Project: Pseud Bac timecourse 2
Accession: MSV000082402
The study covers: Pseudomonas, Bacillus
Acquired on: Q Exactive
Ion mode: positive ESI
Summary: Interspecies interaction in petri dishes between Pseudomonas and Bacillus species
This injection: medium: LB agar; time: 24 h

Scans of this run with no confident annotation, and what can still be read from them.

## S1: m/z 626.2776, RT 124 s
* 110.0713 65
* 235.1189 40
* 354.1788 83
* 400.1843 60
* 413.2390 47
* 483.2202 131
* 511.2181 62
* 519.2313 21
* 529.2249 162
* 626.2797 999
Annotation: Ion formula C29H41N5NaO9+; adduct and structure open. Likely class: Polypeptides.
Annotated peaks: 110.0713 C5H8N3+; 235.1189 C11H15N4O2+; 354.1788 C18H25N3NaO3+; 400.1843 C19H27N3NaO5+; 413.2390 C19H33N4O6+; 483.2202 C23H32N4NaO6+ loss of C6H9NO3; 519.2313 C24H36N2NaO9+ loss of C5H5N3; 626.2797 precursor

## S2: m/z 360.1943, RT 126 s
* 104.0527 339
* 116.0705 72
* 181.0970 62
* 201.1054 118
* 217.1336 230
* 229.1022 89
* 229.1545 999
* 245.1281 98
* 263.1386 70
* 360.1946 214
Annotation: Tentatively Met-Pro-Ile, CCC(C)C(NC(=O)C1CCCN1C(=O)C(N)CCSC)C(=O)O or a related isomer (C16H29N3O4S, [M+H]+).
Annotated peaks: 104.0527 C4H10NS+; 116.0705 C5H10NO2+; 181.0970 C9H13N2O2+ loss of C7H17NO2S; 201.1054 C9H17N2OS+ loss of C7H13NO3; 217.1336 C13H17N2O+ loss of C3H13NO3S; 229.1545 C11H21N2O3+ loss of C5H9NOS; 245.1281 C14H17N2O2+ loss of C2H13NO2S; 263.1386 C14H19N2O3+ loss of C2H11NOS; 360.1946 precursor
Structure candidates for C16H29N3O4S [M+H]+, most likely first: Met-Pro-Ile, CCC(C)C(NC(=O)C1CCCN1C(=O)C(N)CCSC)C(=O)O 0.14; Met-Pro-Leu, CSCCC(N)C(=O)N1CCCC1C(=O)NC(CC(C)C)C(=O)O 0.14; not listed 0.72

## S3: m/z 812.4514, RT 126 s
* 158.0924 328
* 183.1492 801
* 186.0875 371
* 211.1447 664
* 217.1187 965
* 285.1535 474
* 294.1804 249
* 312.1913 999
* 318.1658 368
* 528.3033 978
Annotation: Likely formula C36H61N9O12 ([M+H]+, ion C36H62N9O12+). Likely class: Polypeptides.
Annotated peaks: 158.0924 C6H12N3O2+; 183.1492 C10H19N2O+; 186.0875 C7H12N3O3+; 211.1447 C11H19N2O2+; 217.1187 C9H17N2O4+; 312.1913 C15H26N3O4+; 318.1658 C13H24N3O6+

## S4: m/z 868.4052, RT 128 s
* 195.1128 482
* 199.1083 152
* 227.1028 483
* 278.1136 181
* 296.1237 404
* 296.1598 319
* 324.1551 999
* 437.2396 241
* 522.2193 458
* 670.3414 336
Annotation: Likely formula C37H57N9O15 ([M+H]+, ion C37H58N9O15+).
Annotated peaks: 195.1128 C10H15N2O2+; 199.1083 C9H15N2O3+; 227.1028 C10H15N2O4+; 278.1136 C13H16N3O4+; 296.1237 C13H18N3O5+; 296.1598 C14H22N3O4+; 324.1551 C15H22N3O5+

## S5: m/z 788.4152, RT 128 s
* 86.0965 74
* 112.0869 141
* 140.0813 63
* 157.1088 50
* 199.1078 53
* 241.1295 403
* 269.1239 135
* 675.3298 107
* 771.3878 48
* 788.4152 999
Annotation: Likely formula C33H57N9O13 ([M+H]+, ion C33H58N9O13+).
Annotated peaks: 86.0965 C5H12N+; 112.0869 C5H10N3+; 140.0813 C6H10N3O+; 157.1088 C6H13N4O+; 199.1078 C9H15N2O3+; 241.1295 C10H17N4O3+; 675.3298 C27H47N8O12+ loss of C6H11NO; 771.3878 C33H55N8O13+ loss of NH3; 788.4152 precursor
Structure candidates for C33H57N9O13 [M+H]+, most likely first: CC(C)CC(NC(=O)C(CCC(=O)O)NC(=O)C(CCC(=O)O)NC(=O)C(CC(C)C)NC(=O)C(CCC(=O)O)NC(=O)C(N)CCCN=C(N)N)C(=O)O 0.19; not listed 0.81

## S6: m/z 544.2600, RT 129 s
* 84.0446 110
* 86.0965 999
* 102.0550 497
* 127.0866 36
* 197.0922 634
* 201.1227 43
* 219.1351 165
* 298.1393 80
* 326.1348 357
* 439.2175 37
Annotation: Likely formula C23H37N5O10 ([M+H]+, ion C23H38N5O10+).
Annotated peaks: 84.0446 C4H6NO+; 86.0965 C5H12N+; 102.0550 C4H8NO2+; 197.0922 C9H13N2O3+; 201.1227 C9H17N2O3+; 298.1393 C13H20N3O5+; 326.1348 C14H20N3O6+

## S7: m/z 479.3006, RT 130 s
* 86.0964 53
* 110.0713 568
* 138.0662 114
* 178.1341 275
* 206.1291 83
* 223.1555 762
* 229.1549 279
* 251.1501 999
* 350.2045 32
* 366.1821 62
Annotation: Low-mass fragments fit 138.0662 C6H8N3O+, 110.0713 C5H8N3+, 86.0964 C5H12N+. No confident formula. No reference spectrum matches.

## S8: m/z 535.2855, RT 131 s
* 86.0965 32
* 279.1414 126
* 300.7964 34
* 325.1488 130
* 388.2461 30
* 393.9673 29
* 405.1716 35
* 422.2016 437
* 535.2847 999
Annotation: Likely formula C23H40N6O7 ([M+Na]+, ion C23H40N6NaO7+). A better scan would help confirm this.
Annotated peaks: 86.0965 C5H12N+; 279.1414 C8H19N6O5+; 325.1488 C12H22N4NaO5+; 422.2016 C17H29N5NaO6+ loss of C6H11NO; 535.2847 precursor

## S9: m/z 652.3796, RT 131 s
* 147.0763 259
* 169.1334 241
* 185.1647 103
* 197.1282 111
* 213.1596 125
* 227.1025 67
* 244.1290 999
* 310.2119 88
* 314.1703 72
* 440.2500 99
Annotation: Low-mass fragments fit 169.1334 C9H17N2O+, 147.0763 C5H11N2O3+. Candidate ion formulas, none certain: C33H54N3O10+, score 0.21. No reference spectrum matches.

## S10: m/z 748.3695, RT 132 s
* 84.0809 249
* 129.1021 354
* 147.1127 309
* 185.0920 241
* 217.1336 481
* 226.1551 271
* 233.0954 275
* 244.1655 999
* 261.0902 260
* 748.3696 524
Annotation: Likely CSCCC(NC(=O)C(N)CCC(=O)O)C(=O)N1CCCC1C(=O)NC(Cc1ccccc1)C(=O)N1CCCC1C(=O)NC(CCCCN)C(=O)O or a close isomer (C35H53N7O9S, [M+H]+). Likely class: Polypeptides.
Annotated peaks: 84.0809 C5H10N+; 129.1021 C6H13N2O+; 147.1127 C6H15N2O2+; 185.0920 C8H13N2O3+; 217.1336 C13H17N2O+; 226.1551 C11H20N3O2+; 244.1655 C11H22N3O3+; 748.3696 precursor
Structure candidates for C35H53N7O9S [M+H]+, most likely first: CSCCC(NC(=O)C(N)CCC(=O)O)C(=O)N1CCCC1C(=O)NC(Cc1ccccc1)C(=O)N1CCCC1C(=O)NC(CCCCN)C(=O)O 0.78; not listed 0.22

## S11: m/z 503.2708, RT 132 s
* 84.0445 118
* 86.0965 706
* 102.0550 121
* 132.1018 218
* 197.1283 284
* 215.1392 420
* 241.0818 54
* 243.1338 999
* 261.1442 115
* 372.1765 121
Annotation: Tentatively CC(C)CC(N)C(=O)NC(CCC(=O)O)C(=O)NC(CCC(=O)O)C(=O)NC(CC(C)C)C(=O)O or a related isomer (C22H38N4O9, [M+H]+). Likely class: Polypeptides.
Annotated peaks: 84.0445 C4H6NO+; 86.0965 C5H12N+; 102.0550 C4H8NO2+; 132.1018 C6H14NO2+; 197.1283 C10H17N2O2+; 215.1392 C10H19N2O3+; 241.0818 C10H13N2O5+; 243.1338 C11H19N2O4+; 261.1442 C11H21N2O5+; 372.1765 C16H26N3O7+ loss of C6H13NO2
Structure candidates for C22H38N4O9 [M+H]+, most likely first: CC(C)CC(N)C(=O)NC(CCC(=O)O)C(=O)NC(CCC(=O)O)C(=O)NC(CC(C)C)C(=O)O 0.34; not listed 0.66

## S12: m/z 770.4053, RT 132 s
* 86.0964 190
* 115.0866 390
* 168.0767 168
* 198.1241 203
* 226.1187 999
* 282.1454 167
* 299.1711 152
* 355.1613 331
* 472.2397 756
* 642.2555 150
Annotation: Tentative composition C33H56N9O12+. This ion alone may not settle the call.
Annotated peaks: 86.0964 C5H12N+; 115.0866 C5H11N2O+; 168.0767 C7H10N3O2+; 198.1241 C9H16N3O2+; 226.1187 C10H16N3O3+; 355.1613 C15H23N4O6+

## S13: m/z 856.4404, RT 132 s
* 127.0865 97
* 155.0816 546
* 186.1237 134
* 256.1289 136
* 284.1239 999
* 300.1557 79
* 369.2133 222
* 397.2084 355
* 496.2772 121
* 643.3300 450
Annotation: Likely formula C37H61N9O14 ([M+H]+, ion C37H62N9O14+). Likely class: Carboxylic acids and derivatives.
Annotated peaks: 127.0865 C6H11N2O+; 155.0816 C7H11N2O2+; 186.1237 C8H16N3O2+; 256.1289 C11H18N3O4+; 284.1239 C12H18N3O5+; 300.1557 C13H22N3O5+; 369.2133 C17H29N4O5+; 643.3300 C28H47N6O11+

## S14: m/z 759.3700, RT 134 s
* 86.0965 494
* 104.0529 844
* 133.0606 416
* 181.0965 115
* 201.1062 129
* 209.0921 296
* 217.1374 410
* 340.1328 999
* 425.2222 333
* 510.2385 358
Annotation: Tentative composition C32H55N8O11S+.
Annotated peaks: 86.0965 C5H12N+; 104.0529 C4H10NS+; 133.0606 C4H9N2O3+; 181.0965 C9H13N2O2+; 217.1374 C10H21N2OS+; 425.2222 C20H33N4O4S+
Structure candidates for C32H54N8O11S [M+H]+, most likely first: CSCCC(NC(=O)C1CCCN1C(=O)C(N)CCC(=O)O)C(=O)NC(CC(C)C)C(=O)NCC(=O)NC(C(=O)NC(CC(N)=O)C(=O)O)C(C)C (in silico) 0.16; not listed 0.84

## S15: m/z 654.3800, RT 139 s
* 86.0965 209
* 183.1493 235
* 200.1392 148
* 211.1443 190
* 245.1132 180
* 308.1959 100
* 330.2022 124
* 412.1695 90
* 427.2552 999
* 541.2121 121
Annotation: Likely formula C30H51N7O9 ([M+H]+, ion C30H52N7O9+). Likely class: Polypeptides.
Annotated peaks: 86.0965 C5H12N+; 183.1493 C10H19N2O+; 200.1392 C9H18N3O2+; 211.1443 C11H19N2O2+; 245.1132 C10H17N2O5+; 330.2022 C15H28N3O5+; 427.2552 C20H35N4O6+
Structure candidates for C30H51N7O9 [M+H]+, most likely first: CCC(C)C(NC(=O)C(N)CC(N)=O)C(=O)N1CCCC1C(=O)N1CCCC1C(=O)NC(CC(C)C)C(=O)NC(C(=O)O)C(C)O 0.52; CC(C)CC(NC(=O)C1CCCN1C(=O)C1CCCN1C(=O)C(CC(C)C)NC(=O)C(N)CC(N)=O)C(=O)NC(C(=O)O)C(C)O 0.06; CCC(C)C(NC(=O)C1CCCN1C(=O)C1CCCN1C(=O)C(NC(=O)C(N)CC(N)=O)C(C)CC)C(=O)NC(C(=O)O)C(C)O (in silico) 0.03; not listed 0.39
